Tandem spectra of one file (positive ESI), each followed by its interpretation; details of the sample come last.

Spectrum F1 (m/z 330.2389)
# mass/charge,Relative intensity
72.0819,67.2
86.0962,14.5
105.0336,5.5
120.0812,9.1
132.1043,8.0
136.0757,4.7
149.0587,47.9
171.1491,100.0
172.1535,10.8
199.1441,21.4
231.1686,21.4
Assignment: C16H32N3O4+; most likely C16H31N3O4 as [M+H]+. No structure assigned. Confidence 0.95. RT 200 s.
Possible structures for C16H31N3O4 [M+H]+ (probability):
  Val-Val-Leu, CC(C)CC(NC(=O)C(NC(=O)C(N)C(C)C)C(C)C)C(=O)O (0.29)
  Val-Val-Ile, CCC(C)C(NC(=O)C(NC(=O)C(N)C(C)C)C(C)C)C(=O)O (0.18)
  something else (0.53)
Peak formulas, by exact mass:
  199.1441: C10H19N2O2+
  171.1491: C9H19N2O+
  149.0587: C7H7N3O+•
  136.0757: C8H10NO+
  120.0812: C8H10N+
  105.0336: C7H5O+
  86.0962: C5H12N+

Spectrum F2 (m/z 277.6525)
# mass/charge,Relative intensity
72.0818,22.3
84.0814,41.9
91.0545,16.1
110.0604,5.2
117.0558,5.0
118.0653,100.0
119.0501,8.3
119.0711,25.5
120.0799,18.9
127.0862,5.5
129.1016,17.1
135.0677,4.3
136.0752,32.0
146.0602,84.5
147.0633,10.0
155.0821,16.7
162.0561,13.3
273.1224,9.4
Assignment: No formula scored well. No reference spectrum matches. RT 207 s.

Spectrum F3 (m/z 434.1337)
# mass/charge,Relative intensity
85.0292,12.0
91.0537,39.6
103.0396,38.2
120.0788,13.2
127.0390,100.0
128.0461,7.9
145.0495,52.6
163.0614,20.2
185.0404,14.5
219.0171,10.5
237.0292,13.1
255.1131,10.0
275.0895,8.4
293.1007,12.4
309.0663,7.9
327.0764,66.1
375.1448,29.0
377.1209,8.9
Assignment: Fragments with one fitting formula: 127.0390 C6H7O3+, 103.0396 C4H7O3+, 91.0537 C7H7+. No formula scored well. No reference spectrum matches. RT 218 s.

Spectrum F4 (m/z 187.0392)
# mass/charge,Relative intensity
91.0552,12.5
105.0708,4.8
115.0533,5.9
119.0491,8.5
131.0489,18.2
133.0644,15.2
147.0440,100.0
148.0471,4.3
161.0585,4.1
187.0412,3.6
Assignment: Tentative composition C11H7O3+. Confidence 0.90. RT 219 s.
Peak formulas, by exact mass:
  187.0412: precursor
  131.0489: C9H7O+ (C2O2 lost)
  115.0533: C9H7+ (C2O3 lost)

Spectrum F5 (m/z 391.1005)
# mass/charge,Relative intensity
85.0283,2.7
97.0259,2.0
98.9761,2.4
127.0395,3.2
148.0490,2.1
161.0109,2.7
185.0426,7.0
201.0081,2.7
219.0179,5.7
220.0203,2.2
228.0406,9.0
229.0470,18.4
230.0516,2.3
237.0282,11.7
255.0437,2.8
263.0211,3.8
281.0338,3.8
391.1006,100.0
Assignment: Losses from the precursor: C6H10O5 to 229.0470. Fragments with one fitting formula: 127.0395 C6H7O3+, 85.0283 C4H5O2+. No formula scored well. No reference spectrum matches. RT 221 s.

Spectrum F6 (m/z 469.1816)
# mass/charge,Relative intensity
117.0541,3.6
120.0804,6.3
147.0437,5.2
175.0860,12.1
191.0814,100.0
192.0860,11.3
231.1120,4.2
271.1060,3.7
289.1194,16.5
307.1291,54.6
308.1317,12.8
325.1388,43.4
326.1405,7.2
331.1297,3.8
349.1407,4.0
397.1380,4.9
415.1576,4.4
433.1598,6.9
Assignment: Tentative composition C21H29N2O10+. Confidence 0.85. RT 228 s.
Peak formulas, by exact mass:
  433.1598: C21H25N2O8+ (2 H2O lost)
  397.1380: C21H21N2O6+ (H8O4 lost)
  325.1388: C15H21N2O6+
  307.1291: C15H19N2O5+
  289.1194: C15H17N2O4+
  231.1120: C13H15N2O2+
  191.0814: C10H11N2O2+
  175.0860: C10H11N2O+
  147.0437: C9H7O2+
  120.0804: C8H10N+

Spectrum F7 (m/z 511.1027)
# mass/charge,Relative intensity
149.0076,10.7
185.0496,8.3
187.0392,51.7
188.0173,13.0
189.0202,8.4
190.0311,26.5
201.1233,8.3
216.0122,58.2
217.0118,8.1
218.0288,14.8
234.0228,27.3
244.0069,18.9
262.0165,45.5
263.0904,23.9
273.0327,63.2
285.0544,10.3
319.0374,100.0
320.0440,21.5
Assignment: No formula scored well. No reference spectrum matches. RT 229 s.

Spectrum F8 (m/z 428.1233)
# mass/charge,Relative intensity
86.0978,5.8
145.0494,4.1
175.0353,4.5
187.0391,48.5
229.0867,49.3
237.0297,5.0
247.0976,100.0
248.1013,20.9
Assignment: No formula scored well. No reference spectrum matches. RT 234 s.

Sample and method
Source given for the study: food metagenome
Acquired on: maXis
Setting: food
Food type: Fig_raw
Method: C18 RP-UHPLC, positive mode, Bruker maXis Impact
Material: fig
Extract: ethanol
Project: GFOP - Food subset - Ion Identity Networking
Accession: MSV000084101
